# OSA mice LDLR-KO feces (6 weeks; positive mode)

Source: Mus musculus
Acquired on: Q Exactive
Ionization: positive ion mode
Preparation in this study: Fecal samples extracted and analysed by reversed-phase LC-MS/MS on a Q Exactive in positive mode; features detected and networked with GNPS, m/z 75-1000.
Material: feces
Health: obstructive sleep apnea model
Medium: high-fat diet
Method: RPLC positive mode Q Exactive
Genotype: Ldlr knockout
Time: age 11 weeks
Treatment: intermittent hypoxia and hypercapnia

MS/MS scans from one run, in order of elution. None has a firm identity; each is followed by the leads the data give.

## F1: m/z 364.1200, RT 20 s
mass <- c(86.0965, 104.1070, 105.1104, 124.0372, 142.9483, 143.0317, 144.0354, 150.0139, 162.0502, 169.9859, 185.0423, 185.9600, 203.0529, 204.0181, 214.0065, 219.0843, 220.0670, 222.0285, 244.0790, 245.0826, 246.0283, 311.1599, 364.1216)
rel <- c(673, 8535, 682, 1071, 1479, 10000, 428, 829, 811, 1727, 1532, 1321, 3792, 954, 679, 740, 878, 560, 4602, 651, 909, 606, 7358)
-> Low-mass fragments fit 104.1070 C5H14NO+, 86.0965 C5H12N+. Possible markers: 104.1070 (choline). No formula scored well. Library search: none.

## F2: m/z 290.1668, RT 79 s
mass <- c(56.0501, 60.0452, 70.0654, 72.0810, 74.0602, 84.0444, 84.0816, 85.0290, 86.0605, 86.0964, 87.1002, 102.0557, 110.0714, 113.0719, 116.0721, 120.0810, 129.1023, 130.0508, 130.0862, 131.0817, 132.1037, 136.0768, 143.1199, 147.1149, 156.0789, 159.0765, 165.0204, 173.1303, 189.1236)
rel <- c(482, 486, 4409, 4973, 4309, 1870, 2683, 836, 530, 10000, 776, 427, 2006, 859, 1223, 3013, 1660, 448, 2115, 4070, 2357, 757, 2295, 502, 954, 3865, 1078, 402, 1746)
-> Candidate ion formulas, none certain: C16H21FN3O+ 0.81. If right, neutral C16H20FN3O, [M+H]+. Under C16H21FN3O+: fragment formulas: 129.1023 C6H13N2O+, 113.0719 C5H9N2O+, 110.0714 C5H8N3+, 86.0964 C5H12N+, 86.0605 C4H8NO+, 84.0816 C5H10N+, 84.0444 C4H6NO+, 74.0602 C3H8NO+, 72.0810 C4H10N+, 70.0654 C4H8N+, 60.0452 C2H6NO+, 56.0501 C3H6N+. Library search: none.

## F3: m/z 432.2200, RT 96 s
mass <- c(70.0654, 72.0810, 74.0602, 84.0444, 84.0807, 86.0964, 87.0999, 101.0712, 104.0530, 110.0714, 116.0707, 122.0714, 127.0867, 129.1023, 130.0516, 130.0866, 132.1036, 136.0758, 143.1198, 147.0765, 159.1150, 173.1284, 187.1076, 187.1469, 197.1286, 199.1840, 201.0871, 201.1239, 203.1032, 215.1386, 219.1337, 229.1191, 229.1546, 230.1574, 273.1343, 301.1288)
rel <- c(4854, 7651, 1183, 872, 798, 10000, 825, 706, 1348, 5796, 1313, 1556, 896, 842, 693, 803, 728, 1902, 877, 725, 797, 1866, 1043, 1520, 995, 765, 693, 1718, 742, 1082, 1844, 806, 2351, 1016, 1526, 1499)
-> Low-mass fragments fit 147.0765 C5H11N2O3+, 130.0866 C6H12NO2+, 116.0707 C5H10NO2+, 101.0712 C4H9N2O+, 86.0964 C5H12N+, 84.0807 C5H10N+, 84.0444 C4H6NO+, 74.0602 C3H8NO+, 72.0810 C4H10N+, 70.0654 C4H8N+. Possible markers: 86.0964 (leucine or isoleucine immonium), 70.0654 (proline immonium). No formula scored well. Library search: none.

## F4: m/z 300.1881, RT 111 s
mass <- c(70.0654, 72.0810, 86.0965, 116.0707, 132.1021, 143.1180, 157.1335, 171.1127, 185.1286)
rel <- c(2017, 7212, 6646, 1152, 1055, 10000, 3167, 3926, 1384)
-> Low-mass fragments fit 116.0707 C5H10NO2+, 86.0965 C5H12N+, 72.0810 C4H10N+, 70.0654 C4H8N+. Possible markers: 86.0965 (leucine or isoleucine immonium), 70.0654 (proline immonium). No formula scored well. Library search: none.

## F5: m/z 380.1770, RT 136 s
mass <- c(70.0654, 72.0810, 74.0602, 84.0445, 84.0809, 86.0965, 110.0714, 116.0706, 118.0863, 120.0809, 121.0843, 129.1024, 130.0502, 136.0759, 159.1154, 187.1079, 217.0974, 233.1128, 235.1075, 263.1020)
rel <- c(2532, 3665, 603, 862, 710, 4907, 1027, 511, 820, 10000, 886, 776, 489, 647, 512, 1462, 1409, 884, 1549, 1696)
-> Low-mass fragments fit 136.0759 C8H10NO+, 120.0809 C8H10N+, 118.0863 C5H12NO2+, 116.0706 C5H10NO2+, 86.0965 C5H12N+, 84.0809 C5H10N+, 84.0445 C4H6NO+, 74.0602 C3H8NO+, 72.0810 C4H10N+, 70.0654 C4H8N+. Possible markers: 120.0809 (phenylalanine immonium), 86.0965 (leucine or isoleucine immonium), 70.0654 (proline immonium). No formula scored well. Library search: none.

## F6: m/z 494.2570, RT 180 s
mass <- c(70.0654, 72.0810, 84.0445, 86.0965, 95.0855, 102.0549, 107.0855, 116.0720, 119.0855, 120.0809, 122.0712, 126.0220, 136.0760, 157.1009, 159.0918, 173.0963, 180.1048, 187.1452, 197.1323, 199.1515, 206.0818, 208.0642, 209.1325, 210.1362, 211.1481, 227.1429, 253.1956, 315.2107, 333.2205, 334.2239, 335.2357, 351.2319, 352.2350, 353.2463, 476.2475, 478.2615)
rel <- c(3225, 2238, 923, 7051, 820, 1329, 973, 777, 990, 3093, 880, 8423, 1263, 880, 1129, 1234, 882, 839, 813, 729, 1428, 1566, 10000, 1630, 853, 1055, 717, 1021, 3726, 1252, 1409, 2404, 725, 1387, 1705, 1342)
annotation <- c("C4H8N+", "C4H10N+", "C4H6NO+", "C5H12N+", "C7H11+", "C4H8NO2+", "C8H11+", NA, "C9H11+", "C8H10N+", NA, "C2H8NO3S+", "C8H10NO+", "C12H13+", NA, "C12H13O+", "C7H18NO2S+", NA, "C15H17+", "C12H23S+", "C11H12NO3+", "C7H14NO4S+", "C16H17+", NA, "C16H19+", "C16H19O+", "C19H25+", "C24H27+", "C24H29O+", NA, "C24H31O+", "C24H31O2+", NA, "C24H33O2+", "C26H38NO5S+", NA)
-> Tentative composition C26H40NO6S+.

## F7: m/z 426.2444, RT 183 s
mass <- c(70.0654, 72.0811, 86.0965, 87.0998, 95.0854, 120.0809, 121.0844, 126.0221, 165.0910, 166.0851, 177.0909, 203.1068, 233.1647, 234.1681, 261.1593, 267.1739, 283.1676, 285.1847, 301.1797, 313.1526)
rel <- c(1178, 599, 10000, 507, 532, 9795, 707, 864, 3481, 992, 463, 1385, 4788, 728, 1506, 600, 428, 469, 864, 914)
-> Low-mass fragments fit 120.0809 C8H10N+, 95.0854 C7H11+, 86.0965 C5H12N+, 72.0811 C4H10N+, 70.0654 C4H8N+. Possible markers: 120.0809 (phenylalanine immonium), 86.0965 (leucine or isoleucine immonium). No formula scored well. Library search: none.

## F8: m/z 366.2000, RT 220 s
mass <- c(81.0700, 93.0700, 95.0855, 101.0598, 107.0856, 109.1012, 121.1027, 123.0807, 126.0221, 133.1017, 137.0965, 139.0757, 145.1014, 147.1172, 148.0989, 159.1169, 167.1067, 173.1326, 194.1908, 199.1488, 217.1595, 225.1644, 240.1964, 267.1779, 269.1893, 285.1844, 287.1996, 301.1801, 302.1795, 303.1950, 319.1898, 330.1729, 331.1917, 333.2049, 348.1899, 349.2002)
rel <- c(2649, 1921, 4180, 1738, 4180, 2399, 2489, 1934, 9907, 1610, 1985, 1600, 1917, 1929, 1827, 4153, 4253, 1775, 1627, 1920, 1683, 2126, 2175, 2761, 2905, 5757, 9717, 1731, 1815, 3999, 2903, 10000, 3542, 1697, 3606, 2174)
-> Mass differences fit H2O to 348.1899. Low-mass fragments fit 173.1326 C13H17+, 159.1169 C12H15+, 147.1172 C11H15+, 145.1014 C11H13+, 137.0965 C9H13O+, 133.1017 C10H13+, 123.0807 C8H11O+, 109.1012 C8H13+, 107.0856 C8H11+, 95.0855 C7H11+, 93.0700 C7H9+, 81.0700 C6H9+. No formula scored well. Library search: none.

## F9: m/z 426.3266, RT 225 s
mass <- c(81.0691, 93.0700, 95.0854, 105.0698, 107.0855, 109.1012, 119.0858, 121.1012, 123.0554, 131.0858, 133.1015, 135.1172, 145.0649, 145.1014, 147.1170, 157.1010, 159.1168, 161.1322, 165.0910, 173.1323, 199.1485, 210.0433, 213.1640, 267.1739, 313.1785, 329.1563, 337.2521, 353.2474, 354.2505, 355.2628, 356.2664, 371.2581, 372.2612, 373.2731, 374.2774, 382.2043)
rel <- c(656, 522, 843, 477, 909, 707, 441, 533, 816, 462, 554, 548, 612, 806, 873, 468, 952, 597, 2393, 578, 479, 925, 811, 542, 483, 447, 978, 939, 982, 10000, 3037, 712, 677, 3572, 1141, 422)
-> Low-mass fragments fit 173.1323 C13H17+, 161.1322 C12H17+, 159.1168 C12H15+, 147.1170 C11H15+, 145.1014 C11H13+, 135.1172 C10H15+, 133.1015 C10H13+, 121.1012 C9H13+, 109.1012 C8H13+, 107.0855 C8H11+, 95.0854 C7H11+, 93.0700 C7H9+, 81.0691 C6H9+. No formula scored well. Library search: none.

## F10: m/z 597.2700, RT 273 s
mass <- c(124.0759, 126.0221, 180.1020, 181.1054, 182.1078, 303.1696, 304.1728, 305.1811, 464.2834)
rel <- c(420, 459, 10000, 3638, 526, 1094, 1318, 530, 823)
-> Tentative composition C28H46NaO10S+. This ion alone may not settle the call. Much of the strong signal is not assigned to this ion.

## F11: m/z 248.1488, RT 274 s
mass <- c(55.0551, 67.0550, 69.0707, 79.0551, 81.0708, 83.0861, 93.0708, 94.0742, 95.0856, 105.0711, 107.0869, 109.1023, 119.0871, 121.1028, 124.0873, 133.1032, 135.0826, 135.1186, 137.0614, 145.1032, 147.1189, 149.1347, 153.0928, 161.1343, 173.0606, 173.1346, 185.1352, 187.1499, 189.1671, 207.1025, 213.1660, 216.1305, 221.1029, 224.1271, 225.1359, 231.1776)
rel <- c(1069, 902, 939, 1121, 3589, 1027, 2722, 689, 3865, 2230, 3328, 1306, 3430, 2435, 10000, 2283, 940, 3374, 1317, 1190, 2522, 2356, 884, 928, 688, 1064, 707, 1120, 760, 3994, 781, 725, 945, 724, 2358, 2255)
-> Tentative composition C11H22NO5+. This spectrum alone may not be enough to confirm it.

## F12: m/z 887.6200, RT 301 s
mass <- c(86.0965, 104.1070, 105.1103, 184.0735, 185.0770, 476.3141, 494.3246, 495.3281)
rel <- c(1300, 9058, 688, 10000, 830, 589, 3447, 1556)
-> Low-mass fragments fit 104.1070 C5H14NO+, 86.0965 C5H12N+. Possible markers: 104.1070 (choline). No formula scored well. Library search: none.

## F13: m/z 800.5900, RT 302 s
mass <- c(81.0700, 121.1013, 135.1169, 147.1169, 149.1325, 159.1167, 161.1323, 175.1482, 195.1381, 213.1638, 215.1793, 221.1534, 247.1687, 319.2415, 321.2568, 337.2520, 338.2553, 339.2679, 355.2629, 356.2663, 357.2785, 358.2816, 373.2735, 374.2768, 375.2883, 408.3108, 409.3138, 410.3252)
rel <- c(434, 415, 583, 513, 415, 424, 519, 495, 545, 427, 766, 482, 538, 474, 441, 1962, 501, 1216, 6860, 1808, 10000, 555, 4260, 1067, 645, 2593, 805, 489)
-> Low-mass fragments fit 161.1323 C12H17+, 147.1169 C11H15+, 135.1169 C10H15+. No formula scored well. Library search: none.

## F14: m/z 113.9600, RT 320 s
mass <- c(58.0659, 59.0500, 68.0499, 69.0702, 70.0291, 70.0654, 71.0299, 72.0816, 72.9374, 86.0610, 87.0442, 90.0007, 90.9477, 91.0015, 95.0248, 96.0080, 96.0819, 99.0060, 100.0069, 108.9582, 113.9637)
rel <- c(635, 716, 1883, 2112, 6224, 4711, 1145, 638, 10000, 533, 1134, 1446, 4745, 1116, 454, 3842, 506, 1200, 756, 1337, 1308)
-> No formula scored well. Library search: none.

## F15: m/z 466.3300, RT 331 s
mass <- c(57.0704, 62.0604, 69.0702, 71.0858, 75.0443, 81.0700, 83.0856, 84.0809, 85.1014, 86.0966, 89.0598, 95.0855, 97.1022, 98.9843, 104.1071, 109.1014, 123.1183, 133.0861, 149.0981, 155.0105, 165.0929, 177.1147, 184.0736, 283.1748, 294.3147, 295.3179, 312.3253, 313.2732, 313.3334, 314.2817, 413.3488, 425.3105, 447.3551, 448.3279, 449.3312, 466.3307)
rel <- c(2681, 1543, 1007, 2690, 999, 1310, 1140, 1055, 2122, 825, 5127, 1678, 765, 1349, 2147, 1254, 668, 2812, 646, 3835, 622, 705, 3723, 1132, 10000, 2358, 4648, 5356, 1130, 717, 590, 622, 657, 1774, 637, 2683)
annotation <- c("C4H9+", "C2H8NO+", "C5H9+", "C5H11+", "C3H7O2+", "C6H9+", "C6H11+", "C5H10N+", "C6H13+", "C5H12N+", NA, "C7H11+", "C7H13+", "H4O4P+", "C5H14NO+", "C8H13+", NA, NA, NA, "C3H8O5P+", NA, NA, "C5H15NO4P+", NA, "C20H40N+", NA, "C20H42NO+", "C19H37O3+", NA, NA, NA, NA, NA, NA, NA, "C23H49NO6P+ (precursor)")
-> Likely formula C23H48NO6P ([M+H]+, ion C23H49NO6P+).

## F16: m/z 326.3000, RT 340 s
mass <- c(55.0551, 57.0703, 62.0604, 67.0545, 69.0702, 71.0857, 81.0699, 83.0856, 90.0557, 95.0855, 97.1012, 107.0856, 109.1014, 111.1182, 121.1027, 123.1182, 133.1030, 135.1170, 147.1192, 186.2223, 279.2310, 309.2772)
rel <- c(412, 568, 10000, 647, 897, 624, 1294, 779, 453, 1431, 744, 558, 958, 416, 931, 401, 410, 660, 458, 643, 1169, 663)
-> Low-mass fragments fit 109.1014 C8H13+, 107.0856 C8H11+, 97.1012 C7H13+, 95.0855 C7H11+, 83.0856 C6H11+, 81.0699 C6H9+, 71.0857 C5H11+, 69.0702 C5H9+, 67.0545 C5H7+, 62.0604 C2H8NO+, 57.0703 C4H9+. No formula scored well. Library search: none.
